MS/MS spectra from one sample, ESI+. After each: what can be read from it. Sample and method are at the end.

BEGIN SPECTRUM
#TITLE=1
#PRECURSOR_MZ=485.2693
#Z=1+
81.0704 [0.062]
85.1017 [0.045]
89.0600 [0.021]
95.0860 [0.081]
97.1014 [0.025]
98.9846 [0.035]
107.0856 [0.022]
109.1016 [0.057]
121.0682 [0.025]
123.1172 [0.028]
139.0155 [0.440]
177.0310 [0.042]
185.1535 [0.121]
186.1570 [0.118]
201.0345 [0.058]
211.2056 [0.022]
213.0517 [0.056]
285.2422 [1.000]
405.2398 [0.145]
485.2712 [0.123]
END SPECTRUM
By mass alone: 109.1016 C8H13+, 95.0860 C7H11+, 81.0704 C6H9+. No formula scored well. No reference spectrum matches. RT = 9.7 min

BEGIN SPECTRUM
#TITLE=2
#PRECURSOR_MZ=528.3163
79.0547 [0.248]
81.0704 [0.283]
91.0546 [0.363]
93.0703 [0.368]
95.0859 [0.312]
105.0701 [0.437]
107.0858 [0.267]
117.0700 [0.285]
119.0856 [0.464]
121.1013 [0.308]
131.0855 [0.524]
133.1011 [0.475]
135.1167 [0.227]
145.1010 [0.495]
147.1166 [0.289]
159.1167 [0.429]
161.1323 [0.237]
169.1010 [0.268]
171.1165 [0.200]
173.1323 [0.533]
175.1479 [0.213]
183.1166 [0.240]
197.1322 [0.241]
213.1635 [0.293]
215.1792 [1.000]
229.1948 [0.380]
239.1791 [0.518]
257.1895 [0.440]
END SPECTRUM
Tentative composition C27H46NO9+. Confidence 0.60. RT = 9.8 min

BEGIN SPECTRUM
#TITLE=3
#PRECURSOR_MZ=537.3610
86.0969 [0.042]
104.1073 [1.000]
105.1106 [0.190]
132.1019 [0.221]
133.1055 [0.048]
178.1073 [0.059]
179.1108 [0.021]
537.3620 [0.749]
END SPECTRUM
By mass alone: 132.1019 C6H14NO2+, 104.1073 C5H14NO+. Often a marker: 104.1073 (choline); isomers are possible. No formula scored well. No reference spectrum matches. RT = 9.8 min

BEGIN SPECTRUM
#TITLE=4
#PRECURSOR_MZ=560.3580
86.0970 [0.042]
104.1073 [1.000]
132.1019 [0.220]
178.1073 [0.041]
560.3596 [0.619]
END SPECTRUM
By mass alone: 132.1019 C6H14NO2+, 104.1073 C5H14NO+. Often a marker: 104.1073 (choline); isomers are possible. Candidate ion formulas, none certain: C32H50NO7+ (95% of fragment height). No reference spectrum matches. RT = 10.0 min

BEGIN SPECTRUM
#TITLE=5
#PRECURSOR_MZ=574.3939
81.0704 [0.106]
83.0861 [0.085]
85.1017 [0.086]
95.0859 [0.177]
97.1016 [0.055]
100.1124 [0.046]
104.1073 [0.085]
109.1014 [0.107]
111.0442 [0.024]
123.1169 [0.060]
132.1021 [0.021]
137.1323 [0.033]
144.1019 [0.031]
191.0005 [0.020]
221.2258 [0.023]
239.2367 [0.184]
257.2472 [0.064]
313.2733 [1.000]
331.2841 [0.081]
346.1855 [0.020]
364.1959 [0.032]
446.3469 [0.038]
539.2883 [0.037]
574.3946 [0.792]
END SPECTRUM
By mass alone: 109.1014 C8H13+, 95.0859 C7H11+, 81.0704 C6H9+. No formula scored well. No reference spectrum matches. RT = 10.2 min

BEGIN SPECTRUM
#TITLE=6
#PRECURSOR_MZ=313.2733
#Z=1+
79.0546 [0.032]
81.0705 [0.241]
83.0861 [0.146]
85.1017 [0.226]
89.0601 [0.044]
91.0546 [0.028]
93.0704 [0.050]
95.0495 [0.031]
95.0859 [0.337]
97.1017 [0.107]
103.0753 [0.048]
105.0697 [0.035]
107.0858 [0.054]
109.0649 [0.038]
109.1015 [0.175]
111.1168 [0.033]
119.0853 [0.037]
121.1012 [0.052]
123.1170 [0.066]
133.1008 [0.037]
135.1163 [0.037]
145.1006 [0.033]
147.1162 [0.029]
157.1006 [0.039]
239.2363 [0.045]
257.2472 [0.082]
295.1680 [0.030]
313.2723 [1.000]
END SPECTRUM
By mass alone: 95.0859 C7H11+, 85.1017 C6H13+, 81.0705 C6H9+. Candidate ion formulas, none certain: C19H37O3+ (81% of fragment height). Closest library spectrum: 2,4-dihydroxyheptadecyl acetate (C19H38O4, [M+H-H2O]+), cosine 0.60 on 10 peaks; too weak to name it. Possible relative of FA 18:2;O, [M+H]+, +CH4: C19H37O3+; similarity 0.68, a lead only. RT = 10.3 min

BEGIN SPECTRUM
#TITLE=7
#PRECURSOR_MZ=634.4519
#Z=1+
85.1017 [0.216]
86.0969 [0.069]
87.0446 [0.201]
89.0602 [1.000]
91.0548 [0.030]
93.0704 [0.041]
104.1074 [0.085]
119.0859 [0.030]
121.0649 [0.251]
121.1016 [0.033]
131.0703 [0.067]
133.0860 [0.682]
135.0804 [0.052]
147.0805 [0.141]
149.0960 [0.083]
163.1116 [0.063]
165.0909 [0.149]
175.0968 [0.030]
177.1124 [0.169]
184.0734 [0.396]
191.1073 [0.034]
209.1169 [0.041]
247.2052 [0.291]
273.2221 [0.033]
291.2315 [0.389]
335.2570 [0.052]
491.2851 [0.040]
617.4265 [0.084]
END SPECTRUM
By mass alone: 133.0860 C6H13O3+, 121.0649 C8H9O+, 89.0602 C4H9O2+. Often a marker: 133.0860 (polyethylene glycol unit), 89.0602 (polyethylene glycol unit); isomers are possible. No formula scored well. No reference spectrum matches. RT = 10.6 min

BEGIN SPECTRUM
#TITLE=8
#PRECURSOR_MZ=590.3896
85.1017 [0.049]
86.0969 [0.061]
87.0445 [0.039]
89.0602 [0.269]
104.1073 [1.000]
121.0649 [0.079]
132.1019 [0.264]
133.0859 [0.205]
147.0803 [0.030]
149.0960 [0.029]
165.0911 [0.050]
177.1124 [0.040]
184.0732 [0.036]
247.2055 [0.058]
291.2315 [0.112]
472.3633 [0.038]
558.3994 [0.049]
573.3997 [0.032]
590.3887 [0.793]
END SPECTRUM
By mass alone: 132.1019 C6H14NO2+, 104.1073 C5H14NO+, 89.0602 C4H9O2+. Often a marker: 104.1073 (choline), 89.0602 (polyethylene glycol unit); isomers are possible. Candidate ion formulas, none certain: C30H56NO10+ (87% of fragment height). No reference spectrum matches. RT = 10.6 min

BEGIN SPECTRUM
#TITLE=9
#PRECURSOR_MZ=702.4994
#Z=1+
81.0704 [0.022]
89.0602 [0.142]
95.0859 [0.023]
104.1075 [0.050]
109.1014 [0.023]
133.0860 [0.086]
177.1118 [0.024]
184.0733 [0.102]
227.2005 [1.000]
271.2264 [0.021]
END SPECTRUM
[M+NH4]+ of C34H68O13; a weak lead is CCCCCCCCCCCC(=O)OCCOCCOCCOCCOCCOCCOCCOCCOCCOCCOCCO or something close to it. Likely class: Fatty Acyls. Confidence 0.68. RT = 10.7 min.
Structure candidates for C34H68O13 [M+NH4]+, most likely first: CCCCCCCCCCCC(=O)OCCOCCOCCOCCOCCOCCOCCOCCOCCOCCOCCO: 68%; none of these: 32%

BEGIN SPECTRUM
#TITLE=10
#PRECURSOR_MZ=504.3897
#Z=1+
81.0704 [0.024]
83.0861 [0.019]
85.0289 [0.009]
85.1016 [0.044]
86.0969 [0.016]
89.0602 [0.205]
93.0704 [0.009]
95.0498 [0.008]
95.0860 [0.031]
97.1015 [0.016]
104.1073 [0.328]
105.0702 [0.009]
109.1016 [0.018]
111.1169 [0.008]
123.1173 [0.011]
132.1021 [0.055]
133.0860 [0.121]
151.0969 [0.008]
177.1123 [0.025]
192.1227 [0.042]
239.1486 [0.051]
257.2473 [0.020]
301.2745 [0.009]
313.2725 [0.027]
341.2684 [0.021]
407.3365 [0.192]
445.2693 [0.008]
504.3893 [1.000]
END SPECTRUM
By mass alone: 133.0860 C6H13O3+, 104.1073 C5H14NO+, 89.0602 C4H9O2+. Often a marker: 133.0860 (polyethylene glycol unit), 104.1073 (choline), 89.0602 (polyethylene glycol unit); isomers are possible. Candidate ion formulas, none certain: C27H54NO7+ (86% of fragment height). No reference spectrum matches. RT = 10.8 min

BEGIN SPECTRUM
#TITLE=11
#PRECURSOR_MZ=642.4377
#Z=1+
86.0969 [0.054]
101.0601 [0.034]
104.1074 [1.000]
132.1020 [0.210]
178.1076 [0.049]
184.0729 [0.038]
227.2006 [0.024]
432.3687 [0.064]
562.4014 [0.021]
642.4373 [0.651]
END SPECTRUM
Tentative composition C38H60NO7+. Confidence 0.70. RT = 10.8 min.
Structure candidates for C38H59NO7 [M+H]+, most likely first: CCC=CCC=CCC=CCC=CCC=CCC=CCC=CCC=CCCC(=O)OCC(O)COC(OCC[N+](C)(C)C)C(=O)[O-] (in silico): 14%; none of these: 86%

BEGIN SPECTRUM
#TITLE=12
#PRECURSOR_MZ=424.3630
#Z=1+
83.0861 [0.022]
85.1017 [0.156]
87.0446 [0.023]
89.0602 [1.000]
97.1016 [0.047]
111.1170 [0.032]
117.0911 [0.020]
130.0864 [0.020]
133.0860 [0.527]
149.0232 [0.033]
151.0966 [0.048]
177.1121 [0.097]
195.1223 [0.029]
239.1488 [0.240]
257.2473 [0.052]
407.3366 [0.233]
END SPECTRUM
Assigned ions: 407.3366 C22H47O6+, 239.1488 C10H23O6+, 151.0966 C6H15O4+, 85.1017 C6H13+. Likely Laureth-5, CCCCCCCCCCCCOCCOCCOCCOCCOCCO or a close isomer (C22H46O6, [M+NH4]+). Likely class: Organooxygen compounds. Confidence 0.82. RT = 10.8 min.
Structure candidates for C22H46O6 [M+NH4]+, most likely first: Laureth-5, CCCCCCCCCCCCOCCOCCOCCOCCOCCO: 82%; none of these: 18%

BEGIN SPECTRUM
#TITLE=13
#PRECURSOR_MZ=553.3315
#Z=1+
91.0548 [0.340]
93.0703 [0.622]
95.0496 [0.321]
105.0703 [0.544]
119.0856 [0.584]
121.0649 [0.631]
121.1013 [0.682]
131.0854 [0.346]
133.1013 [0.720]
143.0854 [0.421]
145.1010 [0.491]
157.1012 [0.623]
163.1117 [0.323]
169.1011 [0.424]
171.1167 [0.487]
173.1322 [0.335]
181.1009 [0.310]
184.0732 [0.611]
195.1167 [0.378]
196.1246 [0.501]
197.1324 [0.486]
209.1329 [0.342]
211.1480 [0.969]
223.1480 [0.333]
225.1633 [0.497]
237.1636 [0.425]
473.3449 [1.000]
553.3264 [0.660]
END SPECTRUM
By mass alone: 133.1013 C10H13+, 121.1013 C9H13+, 121.0649 C8H9O+. No formula scored well. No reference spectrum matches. RT = 10.8 min

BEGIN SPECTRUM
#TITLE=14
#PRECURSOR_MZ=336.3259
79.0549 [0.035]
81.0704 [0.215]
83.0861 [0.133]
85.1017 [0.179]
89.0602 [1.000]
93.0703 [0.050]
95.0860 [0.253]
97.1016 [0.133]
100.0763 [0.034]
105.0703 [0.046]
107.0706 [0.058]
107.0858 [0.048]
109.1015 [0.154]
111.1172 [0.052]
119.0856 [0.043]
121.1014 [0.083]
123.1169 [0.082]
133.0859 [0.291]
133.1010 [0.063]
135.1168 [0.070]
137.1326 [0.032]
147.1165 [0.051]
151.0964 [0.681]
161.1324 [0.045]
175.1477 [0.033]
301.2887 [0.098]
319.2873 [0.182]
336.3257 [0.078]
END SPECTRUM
Tentative composition C22H42NO+. A better scan would help confirm this. Much of the strong signal is not assigned to this ion. RT = 10.9 min

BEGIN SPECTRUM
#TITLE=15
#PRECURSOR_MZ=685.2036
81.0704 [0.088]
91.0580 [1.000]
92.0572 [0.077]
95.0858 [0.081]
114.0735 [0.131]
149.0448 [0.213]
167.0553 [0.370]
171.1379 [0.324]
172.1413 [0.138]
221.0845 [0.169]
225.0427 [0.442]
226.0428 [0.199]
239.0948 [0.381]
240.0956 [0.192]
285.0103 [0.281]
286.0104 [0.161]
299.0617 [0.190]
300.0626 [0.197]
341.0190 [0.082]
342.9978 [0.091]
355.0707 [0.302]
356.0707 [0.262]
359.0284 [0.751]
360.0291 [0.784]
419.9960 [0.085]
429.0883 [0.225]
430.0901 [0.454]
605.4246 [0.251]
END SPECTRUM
By mass alone: 149.0448 C5H9O5+, 95.0858 C7H11+, 81.0704 C6H9+. No formula scored well. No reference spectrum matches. RT = 10.9 min

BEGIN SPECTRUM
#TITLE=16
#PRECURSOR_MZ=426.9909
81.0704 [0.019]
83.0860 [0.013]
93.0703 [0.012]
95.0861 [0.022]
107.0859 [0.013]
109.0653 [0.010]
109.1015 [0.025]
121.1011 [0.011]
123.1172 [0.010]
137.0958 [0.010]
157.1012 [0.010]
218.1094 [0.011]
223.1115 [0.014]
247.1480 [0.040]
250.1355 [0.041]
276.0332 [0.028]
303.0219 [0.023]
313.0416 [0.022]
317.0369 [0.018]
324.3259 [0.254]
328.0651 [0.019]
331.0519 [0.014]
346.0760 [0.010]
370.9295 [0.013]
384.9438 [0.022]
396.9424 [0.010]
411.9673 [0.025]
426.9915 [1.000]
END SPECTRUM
By mass alone: 109.1015 C8H13+, 95.0861 C7H11+, 81.0704 C6H9+. No formula scored well. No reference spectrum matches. RT = 10.9 min

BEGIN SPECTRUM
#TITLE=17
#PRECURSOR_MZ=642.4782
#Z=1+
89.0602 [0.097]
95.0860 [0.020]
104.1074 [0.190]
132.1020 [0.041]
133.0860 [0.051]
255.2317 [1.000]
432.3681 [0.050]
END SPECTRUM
Assigned ions: 255.2317 C16H31O2+, 89.0602 C4H9O2+. [M+NH4]+ of C32H64O11; a weak lead is CCCCCCCCCCCCCC(=O)OCCOCCOCCOCCOCCOCCOCCOCCOCCO or something close to it. Likely class: Fatty Acyls. Confidence 0.70. RT = 11.1 min.
Structure candidates for C32H64O11 [M+NH4]+, most likely first: CCCCCCCCCCCCCC(=O)OCCOCCOCCOCCOCCOCCOCCOCCOCCO: 70%; none of these: 30%

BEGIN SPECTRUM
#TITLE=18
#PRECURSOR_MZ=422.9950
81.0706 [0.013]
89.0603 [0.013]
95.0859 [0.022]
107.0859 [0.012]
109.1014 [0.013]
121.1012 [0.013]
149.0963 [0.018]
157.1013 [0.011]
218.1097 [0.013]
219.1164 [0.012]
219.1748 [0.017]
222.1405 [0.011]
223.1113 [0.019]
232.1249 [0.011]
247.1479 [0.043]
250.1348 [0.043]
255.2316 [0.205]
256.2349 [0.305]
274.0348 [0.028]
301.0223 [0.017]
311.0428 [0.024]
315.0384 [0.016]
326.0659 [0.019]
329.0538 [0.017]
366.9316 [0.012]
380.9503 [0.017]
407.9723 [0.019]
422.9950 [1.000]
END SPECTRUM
By mass alone: 149.0963 C10H13O+, 95.0859 C7H11+. No formula scored well. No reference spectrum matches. RT = 11.2 min

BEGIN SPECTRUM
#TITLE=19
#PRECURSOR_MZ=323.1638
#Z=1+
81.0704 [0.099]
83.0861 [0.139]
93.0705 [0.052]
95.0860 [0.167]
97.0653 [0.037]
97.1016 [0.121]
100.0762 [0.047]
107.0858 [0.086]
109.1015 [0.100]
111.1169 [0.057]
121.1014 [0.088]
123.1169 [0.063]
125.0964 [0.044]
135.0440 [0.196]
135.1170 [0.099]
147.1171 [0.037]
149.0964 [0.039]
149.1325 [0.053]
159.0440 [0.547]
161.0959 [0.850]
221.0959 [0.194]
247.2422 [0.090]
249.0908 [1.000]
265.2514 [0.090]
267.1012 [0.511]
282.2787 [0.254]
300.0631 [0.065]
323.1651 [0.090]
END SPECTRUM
Neutral losses: C4H8 to 267.1012. Fragments: 249.0908 C17H13O2+, 161.0959 C11H13O+, 159.0440 C10H7O2+, 135.0440 C8H7O2+. Tentative composition C21H23O3+. Confidence 0.78. RT = 11.2 min

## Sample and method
Source given for the study: environmental samples
MS platform: Q Exactive
Preparation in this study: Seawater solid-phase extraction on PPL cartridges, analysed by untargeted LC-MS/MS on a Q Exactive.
Extract: PPL solid-phase extraction
Material: coastal sea water DOM
Project: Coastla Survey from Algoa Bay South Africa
